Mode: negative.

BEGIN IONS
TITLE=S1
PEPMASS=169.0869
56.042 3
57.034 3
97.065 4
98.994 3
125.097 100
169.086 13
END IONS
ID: Likely formula C9H14O3 ([M-H]-, ion C9H13O3-). A better scan would help confirm this. Confidence 0.87. The spectrum may be mixed. RT 19.4 min. Energy setting: 40.
Possible structures for C9H14O3 [M-H]- (probability): 0.12 CC(=O)C1CC(C(=O)O)C1(C)C; 0.05 2,2-dimethyl-4-oxocyclohexane-1-carboxylic acid, CC1(C)CC(=O)CCC1C(=O)O; 0.05 2,2-dimethyl-5-oxocyclohexane-1-carboxylic acid, CC1(C)CCC(=O)CC1C(=O)O; 0.78 other
Peak assignments: 169.086: C9H13O3- precursor; 125.097: C8H13O- (loss of CO2)

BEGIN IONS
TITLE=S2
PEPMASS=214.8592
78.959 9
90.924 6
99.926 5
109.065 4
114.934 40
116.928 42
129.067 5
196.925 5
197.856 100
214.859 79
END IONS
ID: Reads as inorganic or metal-containing ion. A better scan would help confirm this. Confidence 0.78. The spectrum may be mixed. RT 19.4 min. Energy setting: 40.

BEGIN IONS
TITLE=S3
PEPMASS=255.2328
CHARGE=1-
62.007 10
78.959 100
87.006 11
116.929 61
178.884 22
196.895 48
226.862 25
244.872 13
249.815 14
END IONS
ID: Best ion formula, uncertain: C16H31O2-. A better scan would help confirm this. Some main peaks are unassigned, so the spectrum may be mixed. RT 19.3 min. Energy setting: 40.

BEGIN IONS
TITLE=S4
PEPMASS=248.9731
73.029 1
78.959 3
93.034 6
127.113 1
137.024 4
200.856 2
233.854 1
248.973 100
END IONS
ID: Not annotated. RT 19.4 min. Energy setting: 40.

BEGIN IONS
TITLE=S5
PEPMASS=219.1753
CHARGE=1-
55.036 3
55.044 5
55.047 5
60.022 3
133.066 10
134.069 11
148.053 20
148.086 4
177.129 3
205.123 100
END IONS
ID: Best ion formula, uncertain: C15H23O-. Some main peaks are unassigned, so the spectrum may be mixed. RT 19.3 min. Energy setting: 40.

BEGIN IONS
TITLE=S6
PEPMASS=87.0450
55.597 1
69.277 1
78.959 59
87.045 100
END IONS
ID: Ion formula C4H7O2-; adduct and structure open. Another ion of the same compound would help confirm this. RT 19.5 min. Energy setting: 40.

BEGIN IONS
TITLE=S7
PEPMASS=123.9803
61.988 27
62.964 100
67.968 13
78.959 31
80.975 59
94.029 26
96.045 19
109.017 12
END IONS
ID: Mass differences fit HNCO to 80.975, CH3NO to 78.959. The spectrum may be mixed. RT 19.5 min. Energy setting: 40.

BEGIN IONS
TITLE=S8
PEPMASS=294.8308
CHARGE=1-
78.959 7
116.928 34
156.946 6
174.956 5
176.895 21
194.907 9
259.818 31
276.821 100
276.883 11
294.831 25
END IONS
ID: Reads as inorganic or metal-containing ion. Confidence 0.80. RT 19.3 min. Energy setting: 40.

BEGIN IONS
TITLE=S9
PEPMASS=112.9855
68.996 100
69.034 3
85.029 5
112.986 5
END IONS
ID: Tentatively Trifluoroacetic acid, O=C(O)C(F)(F)F or a related isomer (C2HF3O2, [M-H]-). Class: Carboxylic acids and derivatives. Confidence 0.52. RT 19.6 min. Energy setting: 40.
Possible structures for C2HF3O2 [M-H]- (probability): 0.49 Trifluoroacetic acid, O=C(O)C(F)(F)F; 0.51 other
Peak assignments: 112.986: C2F3O2- precursor; 68.996: CF3- (loss of CO2)

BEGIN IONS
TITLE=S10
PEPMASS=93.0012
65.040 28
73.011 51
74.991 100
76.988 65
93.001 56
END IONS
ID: Best ion formula, uncertain: C2H5O2S-. Another ion of the same compound would help confirm this. The spectrum may be mixed. RT 19.3 min. Energy setting: 40.

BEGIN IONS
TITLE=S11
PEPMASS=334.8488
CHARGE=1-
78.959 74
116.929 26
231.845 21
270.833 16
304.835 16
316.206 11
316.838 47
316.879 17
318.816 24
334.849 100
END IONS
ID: Reads as inorganic or metal-containing ion. Confidence 0.80. RT 19.3 min. Energy setting: 40.

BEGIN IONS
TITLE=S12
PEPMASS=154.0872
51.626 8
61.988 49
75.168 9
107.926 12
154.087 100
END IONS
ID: Ion formula C8H12NO2-; adduct and structure open. A better scan would help confirm this. RT 19.5 min. Energy setting: 40.

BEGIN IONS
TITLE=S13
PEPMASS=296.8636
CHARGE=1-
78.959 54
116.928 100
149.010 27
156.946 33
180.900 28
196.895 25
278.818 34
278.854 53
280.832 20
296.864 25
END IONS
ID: Reads as inorganic or metal-containing ion. Confidence 0.80. The spectrum may be mixed. RT 19.3 min. Energy setting: 40.

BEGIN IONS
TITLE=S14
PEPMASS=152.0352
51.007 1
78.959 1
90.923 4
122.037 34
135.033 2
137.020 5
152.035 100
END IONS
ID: Likely formula C7H7NO3 ([M-H]-, ion C7H6NO3-). RT 19.3 min. Energy setting: 40.

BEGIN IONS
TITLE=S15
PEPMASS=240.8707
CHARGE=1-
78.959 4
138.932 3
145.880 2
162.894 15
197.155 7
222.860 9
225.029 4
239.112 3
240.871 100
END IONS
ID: Reads as inorganic or metal-containing ion. Confidence 0.80. The spectrum may be mixed. RT 19.4 min. Energy setting: 40.

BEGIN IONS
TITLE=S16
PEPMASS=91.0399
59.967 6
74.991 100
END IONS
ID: Best ion formula, uncertain: C3H7O3-. Another ion of the same compound would help confirm this. Some main peaks are unassigned, so the spectrum may be mixed. The spectrum may be mixed. RT 19.3 min. Energy setting: 40.

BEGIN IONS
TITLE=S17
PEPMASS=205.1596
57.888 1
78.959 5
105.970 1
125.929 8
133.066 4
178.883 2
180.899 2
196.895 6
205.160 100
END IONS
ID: Best ion formula, uncertain: C14H21O-. This spectrum alone may not be enough to confirm it. RT 19.4 min. Energy setting: 40.

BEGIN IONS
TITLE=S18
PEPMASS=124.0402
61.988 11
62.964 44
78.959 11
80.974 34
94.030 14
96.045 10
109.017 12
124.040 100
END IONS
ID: Ion formula C6H6NO2-; adduct and structure open. The spectrum may be mixed. RT 19.4 min. Energy setting: 40.

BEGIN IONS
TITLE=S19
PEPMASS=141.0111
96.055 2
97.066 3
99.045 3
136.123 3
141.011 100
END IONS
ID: Best ion formula, uncertain: C7H6ClO-. RT 19.5 min. Energy setting: 40.

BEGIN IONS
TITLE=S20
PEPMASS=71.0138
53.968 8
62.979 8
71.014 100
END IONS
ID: Best ion formula, uncertain: C3H3O2-. Another ion of the same compound would help confirm this. RT 19.4 min. Energy setting: 40.

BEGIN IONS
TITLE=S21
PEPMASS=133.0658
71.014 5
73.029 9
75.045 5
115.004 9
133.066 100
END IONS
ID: Ion formula C9H9O-; adduct and structure open. The spectrum may be mixed. RT 19.4 min. Energy setting: 40.

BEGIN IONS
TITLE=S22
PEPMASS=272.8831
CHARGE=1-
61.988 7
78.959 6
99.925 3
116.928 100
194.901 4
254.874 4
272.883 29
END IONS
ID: Reads as inorganic or metal-containing ion. A better scan would help confirm this. Confidence 0.78. RT 19.4 min. Energy setting: 40.

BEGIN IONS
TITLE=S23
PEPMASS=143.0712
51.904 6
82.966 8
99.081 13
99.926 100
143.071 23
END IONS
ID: Best ion formula, uncertain: C7H11O3-. The spectrum may be mixed. RT 19.3 min. Energy setting: 40.

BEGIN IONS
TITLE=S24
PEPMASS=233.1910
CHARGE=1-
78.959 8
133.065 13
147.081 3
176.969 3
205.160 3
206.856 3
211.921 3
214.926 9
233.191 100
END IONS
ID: Likely formula C16H26O ([M-H]-, ion C16H25O-). The spectrum may be mixed. RT 19.3 min. Energy setting: 40.

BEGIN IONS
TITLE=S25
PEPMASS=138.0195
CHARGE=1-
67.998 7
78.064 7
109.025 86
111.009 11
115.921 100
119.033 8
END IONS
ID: Likely formula C6H5NO3 ([M-H]-, ion C6H4NO3-). Some main peaks are unassigned, so the spectrum may be mixed. RT 19.4 min. Energy setting: 40.

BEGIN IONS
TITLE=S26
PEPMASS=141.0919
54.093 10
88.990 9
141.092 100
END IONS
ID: Ion formula C8H13O2-; adduct and structure open. A better scan would help confirm this. The spectrum may be mixed. RT 19.6 min. Energy setting: 40.

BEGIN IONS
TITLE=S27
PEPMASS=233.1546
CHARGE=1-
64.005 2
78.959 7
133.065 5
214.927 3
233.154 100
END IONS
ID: Likely formula C15H22O2 ([M-H]-, ion C15H21O2-). RT 19.3 min. Energy setting: 40.

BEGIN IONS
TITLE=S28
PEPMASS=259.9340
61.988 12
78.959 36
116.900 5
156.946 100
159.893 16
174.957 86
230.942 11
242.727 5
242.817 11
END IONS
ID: Reads as inorganic or metal-containing ion. Confidence 0.80. RT 19.4 min. Energy setting: 40.

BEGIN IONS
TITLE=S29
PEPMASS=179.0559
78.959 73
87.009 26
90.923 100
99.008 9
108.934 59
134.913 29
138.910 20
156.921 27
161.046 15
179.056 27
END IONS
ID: Ion formula C6H11O6-; adduct and structure open. Some main peaks are unassigned, so the spectrum may be mixed. The spectrum may be mixed. RT 19.3 min. Energy setting: 40.

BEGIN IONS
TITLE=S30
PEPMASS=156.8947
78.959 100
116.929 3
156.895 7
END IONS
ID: Reads as inorganic or metal-containing ion. Confidence 0.80. The spectrum may be mixed. RT 19.3 min. Energy setting: 40.

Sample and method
Mass spectrometer: Thermo Q Exactive HF-X Orbitrap
Study design: Untargeted metabolomics of mouse cortex and hippocampus compares normal daily sleep, rebound sleep after gentle sleep deprivation, and sickness sleep after LPS injection. All samples were collected at the same time of day to remove circadian effects.
Run type: pooled QC
Method: data-dependent MS/MS, negative mode
Sample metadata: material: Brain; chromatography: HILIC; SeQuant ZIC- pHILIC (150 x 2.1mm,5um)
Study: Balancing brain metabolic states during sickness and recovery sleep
